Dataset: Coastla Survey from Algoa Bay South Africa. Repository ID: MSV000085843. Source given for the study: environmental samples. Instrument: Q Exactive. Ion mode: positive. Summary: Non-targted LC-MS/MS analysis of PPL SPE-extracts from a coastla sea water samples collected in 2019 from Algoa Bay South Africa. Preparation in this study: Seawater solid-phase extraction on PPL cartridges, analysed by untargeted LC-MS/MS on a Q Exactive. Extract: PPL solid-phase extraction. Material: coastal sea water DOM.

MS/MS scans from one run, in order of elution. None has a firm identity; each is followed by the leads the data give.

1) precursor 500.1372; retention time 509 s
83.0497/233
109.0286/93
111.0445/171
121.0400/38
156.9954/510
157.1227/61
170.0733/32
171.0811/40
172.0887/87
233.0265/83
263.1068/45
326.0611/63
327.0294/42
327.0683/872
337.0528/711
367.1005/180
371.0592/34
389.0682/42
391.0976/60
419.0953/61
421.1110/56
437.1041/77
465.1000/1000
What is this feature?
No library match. Formula candidates: C25H26NO8S+ (score 0.46, explains 88%). By mass alone: 157.1227 C9H17O2+, 111.0445 C6H7O2+, 109.0286 C6H5O2+, 83.0497 C5H7O+.

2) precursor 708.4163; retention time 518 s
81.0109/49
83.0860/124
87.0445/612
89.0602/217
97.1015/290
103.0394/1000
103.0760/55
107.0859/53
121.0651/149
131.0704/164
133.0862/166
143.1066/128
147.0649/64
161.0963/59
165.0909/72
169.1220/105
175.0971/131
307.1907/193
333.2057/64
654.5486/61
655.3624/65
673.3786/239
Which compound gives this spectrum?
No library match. No formula scored well. By mass alone: 143.1066 C8H15O2+, 133.0862 C6H13O3+, 131.0704 C6H11O3+, 121.0651 C8H9O+, 107.0859 C8H11+, 103.0760 C5H11O2+, 103.0394 C4H7O3+, 97.1015 C7H13+, 89.0602 C4H9O2+, 87.0445 C4H7O2+, 83.0860 C6H11+. Possible markers: 133.0862 (polyethylene glycol unit), 89.0602 (polyethylene glycol unit).

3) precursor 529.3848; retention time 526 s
81.0705/121 "C6H9+"
83.0863/154 "C6H11+"
95.0861/49 "C7H11+"
101.0602/398 "C5H9O2+"
102.0633/56
123.1170/260 "C9H15+"
139.0097/27
140.1433/635 "C9H18N+"
324.2400/28
342.2636/328 "C19H36NO4+"
428.2868/35
482.3853/321
484.3653/37 "C27H50NO6+ (loss of CH3NO)"
529.3847/1000 "C28H53N2O7+ (precursor)"
Identity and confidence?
Ion formula probably C28H53N2O7+. (p = 0.58)

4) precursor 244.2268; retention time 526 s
76.0400/137 "C2H6NO2+"
85.1017/36 "C6H13+"
198.2216/350 "C13H28N+ (loss of CH2O2)"
244.2270/1000 "C14H30NO2+ (precursor)"
Annotation?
[M+H]+ of C14H29NO2; a weak lead is 2-(dodecylamino)acetic acid, CCCCCCCCCCCCNCC(=O)O or something close to it. Class: Carboxylic acids and derivatives. (p = 0.63).
Chance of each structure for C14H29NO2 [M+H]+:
  2-(dodecylamino)acetic acid, CCCCCCCCCCCCNCC(=O)O: 0.63
  something else: 0.37

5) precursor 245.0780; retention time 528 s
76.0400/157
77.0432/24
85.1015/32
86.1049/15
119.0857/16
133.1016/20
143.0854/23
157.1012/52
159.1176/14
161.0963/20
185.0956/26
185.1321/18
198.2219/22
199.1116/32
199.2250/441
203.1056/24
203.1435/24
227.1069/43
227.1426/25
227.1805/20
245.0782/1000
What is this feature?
Ion formula probably C12H14NaO4+. This scan alone may not settle the call.

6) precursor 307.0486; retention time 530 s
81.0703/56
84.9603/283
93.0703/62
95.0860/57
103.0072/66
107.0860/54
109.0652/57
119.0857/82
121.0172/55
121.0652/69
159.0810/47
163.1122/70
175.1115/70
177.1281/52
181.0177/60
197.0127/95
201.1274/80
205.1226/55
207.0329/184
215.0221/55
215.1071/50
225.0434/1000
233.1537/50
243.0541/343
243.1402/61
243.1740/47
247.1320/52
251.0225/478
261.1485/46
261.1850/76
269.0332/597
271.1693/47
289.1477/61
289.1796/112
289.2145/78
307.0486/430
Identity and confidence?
Likely metal adduct ion. (p = 0.87)

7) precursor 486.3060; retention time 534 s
87.0443/189 "C4H7O2+"
89.0603/347 "C4H9O2+"
101.0601/169 "C5H9O2+"
118.9715/309
133.0654/283 "C9H9O+"
139.1122/299 "C9H15O+"
149.0964/206 "C10H13O+"
157.1223/486 "C9H17O2+"
175.1126/202 "C12H15O+"
191.0291/142
221.1168/348 "C13H17O3+"
224.1015/129
237.1492/184 "C14H21O3+"
285.1317/155
313.2092/226
325.2005/1000
334.1519/150
377.2324/257 "C22H33O5+"
404.6830/140
423.2370/230
451.2536/147
486.3045/722 "C25H44NO8+ (precursor)"
Annotation?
Ion formula probably C25H44NO8+. (p = 0.64)

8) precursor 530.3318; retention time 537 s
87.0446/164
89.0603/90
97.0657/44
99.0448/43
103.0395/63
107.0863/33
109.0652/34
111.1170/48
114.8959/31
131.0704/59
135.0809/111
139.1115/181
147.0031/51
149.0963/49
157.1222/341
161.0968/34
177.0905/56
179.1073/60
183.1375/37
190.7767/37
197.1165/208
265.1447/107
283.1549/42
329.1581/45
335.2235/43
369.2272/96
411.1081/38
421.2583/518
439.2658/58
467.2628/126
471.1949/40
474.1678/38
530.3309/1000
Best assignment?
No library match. No formula scored well. By mass alone: 157.1222 C9H17O2+, 149.0963 C10H13O+, 139.1115 C9H15O+, 135.0809 C9H11O+, 131.0704 C6H11O3+, 111.1170 C8H15+, 109.0652 C7H9O+, 103.0395 C4H7O3+, 89.0603 C4H9O2+, 87.0446 C4H7O2+. Possible markers: 89.0603 (polyethylene glycol unit).

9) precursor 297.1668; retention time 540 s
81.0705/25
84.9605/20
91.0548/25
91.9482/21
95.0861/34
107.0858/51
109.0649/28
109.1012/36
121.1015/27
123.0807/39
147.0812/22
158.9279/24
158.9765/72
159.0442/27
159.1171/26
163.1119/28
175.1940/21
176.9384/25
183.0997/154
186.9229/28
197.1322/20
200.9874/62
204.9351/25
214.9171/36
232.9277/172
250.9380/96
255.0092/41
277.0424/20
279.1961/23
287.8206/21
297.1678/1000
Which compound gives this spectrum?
Ion formula probably C14H26NaO5+. The call may need more than this one scan.

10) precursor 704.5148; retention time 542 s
87.0446/47 "C4H7O2+"
89.0602/90 "C4H9O2+"
97.0656/38
99.0807/40
115.0756/158 "C6H11O2+"
117.0912/1000 "C6H13O2+"
133.0865/42 "C6H13O3+"
175.1329/352 "C9H19O3+"
202.8754/36
227.1396/38
233.1746/127 "C12H25O4+"
300.9234/43
447.3525/42
463.4595/37
500.3906/41
510.0121/34
570.3428/37
579.9334/43
602.2004/38
619.2859/35
Identity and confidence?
Ion formula probably C34H74NO13+. The call may need more than this one scan. (p = 0.72).
Chance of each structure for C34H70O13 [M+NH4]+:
  CCCCCCCCCCOCCOCCOCCOCCOCCOCCOCCOCCOCCOCCOCCOCCO: 0.34
  something else: 0.66

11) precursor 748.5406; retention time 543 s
82.0695/51
89.0600/50 "C4H9O2+"
106.8562/55
115.0757/196 "C6H11O2+"
116.9049/53
117.0911/1000 "C6H13O2+"
131.8934/54
133.0858/113 "C6H13O3+"
175.1327/417 "C9H19O3+"
233.1749/110 "C12H25O4+"
240.8582/57
312.9931/61
313.2646/64
401.9184/55
648.0112/61
Best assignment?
Ion C36H78NO14+, likely [M+NH4]+ of C36H74O14; structure open. (p = 0.86).
Chance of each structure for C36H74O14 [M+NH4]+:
  CC(CO)OCC(C)OCC(C)OCC(C)OCC(C)OCC(C)OCC(C)OCC(C)OCC(C)OCC(C)OCCOCCOCCO (in silico): 0.10
  OCCCOCCCOCCCOCCCOCC(COCCCOCCCOCCCOCCCO)OCCCOCCCOCCCO: 0.06
  CC(O)COC(C)COC(C)COC(C)COC(C)COC(C)COC(C)COC(C)COC(C)COC(C)COC(C)COC(CO)CO (in silico): 0.03
  something else: 0.81

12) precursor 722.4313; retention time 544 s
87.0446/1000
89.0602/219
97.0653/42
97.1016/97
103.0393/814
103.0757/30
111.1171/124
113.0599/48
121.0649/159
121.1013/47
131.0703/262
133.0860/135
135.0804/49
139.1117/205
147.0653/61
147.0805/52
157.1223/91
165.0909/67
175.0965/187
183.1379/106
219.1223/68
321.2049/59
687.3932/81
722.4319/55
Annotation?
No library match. Formula candidates: C35H64NO14+ (score 0.70, explains 90%). If right, neutral C35H60O14, [M+NH4]+. Assuming C35H64NO14+: main product ions: 219.1223 C10H19O5+, 183.1379 C11H19O2+, 175.0965 C8H15O4+, 165.0909 C10H13O2+, 157.1223 C9H17O2+, 147.0805 C10H11O+, 147.0653 C6H11O4+, 139.1117 C9H15O+, 135.0804 C9H11O+, 133.0860 C6H13O3+, 131.0703 C6H11O3+, 121.1013 C9H13+, 121.0649 C8H9O+, 113.0599 C6H9O2+, 111.1171 C8H15+, 103.0393 C4H7O3+, 97.1016 C7H13+, 97.0653 C6H9O+, 89.0602 C4H9O2+, 87.0446 C4H7O2+.

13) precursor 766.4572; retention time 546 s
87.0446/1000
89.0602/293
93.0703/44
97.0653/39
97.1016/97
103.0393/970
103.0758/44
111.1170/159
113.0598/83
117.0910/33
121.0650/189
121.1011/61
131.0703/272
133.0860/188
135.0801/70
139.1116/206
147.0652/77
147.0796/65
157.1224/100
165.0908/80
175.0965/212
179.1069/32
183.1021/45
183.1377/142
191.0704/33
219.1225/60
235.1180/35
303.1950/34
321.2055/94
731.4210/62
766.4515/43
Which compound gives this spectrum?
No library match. No formula scored well. By mass alone: 157.1224 C9H17O2+, 147.0652 C6H11O4+, 139.1116 C9H15O+, 133.0860 C6H13O3+, 131.0703 C6H11O3+, 121.1011 C9H13+, 121.0650 C8H9O+, 113.0598 C6H9O2+, 111.1170 C8H15+, 103.0393 C4H7O3+, 97.1016 C7H13+, 89.0602 C4H9O2+, 87.0446 C4H7O2+. Possible markers: 133.0860 (polyethylene glycol unit), 89.0602 (polyethylene glycol unit).

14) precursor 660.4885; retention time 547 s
80.9486/63
89.0601/66 "C4H9O2+"
97.0656/60 "C6H9O+"
103.0761/102 "C5H11O2+"
115.0756/220 "C6H11O2+"
117.0913/1000 "C6H13O2+"
171.1112/54
175.1321/327
233.1755/195 "C12H25O4+"
255.2885/51
324.8626/55
555.3232/67
654.2244/60
Annotation?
Ion C32H70NO12+, likely [M+NH4]+ of C32H66O12; structure open. This scan alone may not settle the call. (p = 0.84)

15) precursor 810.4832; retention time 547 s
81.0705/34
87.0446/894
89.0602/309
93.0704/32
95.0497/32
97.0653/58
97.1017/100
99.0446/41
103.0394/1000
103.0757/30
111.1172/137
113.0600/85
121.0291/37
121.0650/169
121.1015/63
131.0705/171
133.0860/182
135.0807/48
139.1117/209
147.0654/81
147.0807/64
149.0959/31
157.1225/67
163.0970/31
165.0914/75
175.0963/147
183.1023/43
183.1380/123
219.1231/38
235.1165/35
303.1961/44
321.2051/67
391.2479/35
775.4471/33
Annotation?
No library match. No formula scored well. By mass alone: 165.0914 C10H13O2+, 157.1225 C9H17O2+, 147.0654 C6H11O4+, 139.1117 C9H15O+, 133.0860 C6H13O3+, 131.0705 C6H11O3+, 121.1015 C9H13+, 121.0650 C8H9O+, 113.0600 C6H9O2+, 111.1172 C8H15+, 103.0394 C4H7O3+, 97.1017 C7H13+, 97.0653 C6H9O+, 89.0602 C4H9O2+, 87.0446 C4H7O2+. Possible markers: 133.0860 (polyethylene glycol unit), 89.0602 (polyethylene glycol unit).

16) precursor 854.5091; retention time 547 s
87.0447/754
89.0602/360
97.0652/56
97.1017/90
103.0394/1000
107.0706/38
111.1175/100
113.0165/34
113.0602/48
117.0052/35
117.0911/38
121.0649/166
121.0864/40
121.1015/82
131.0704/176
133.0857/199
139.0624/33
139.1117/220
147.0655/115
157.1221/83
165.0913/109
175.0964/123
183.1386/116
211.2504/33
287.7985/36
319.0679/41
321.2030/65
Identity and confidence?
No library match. No formula scored well. By mass alone: 165.0913 C10H13O2+, 147.0655 C6H11O4+, 139.1117 C9H15O+, 131.0704 C6H11O3+, 121.1015 C9H13+, 121.0649 C8H9O+, 111.1175 C8H15+, 103.0394 C4H7O3+, 97.1017 C7H13+, 97.0652 C6H9O+, 89.0602 C4H9O2+, 87.0447 C4H7O2+. Possible markers: 89.0602 (polyethylene glycol unit).
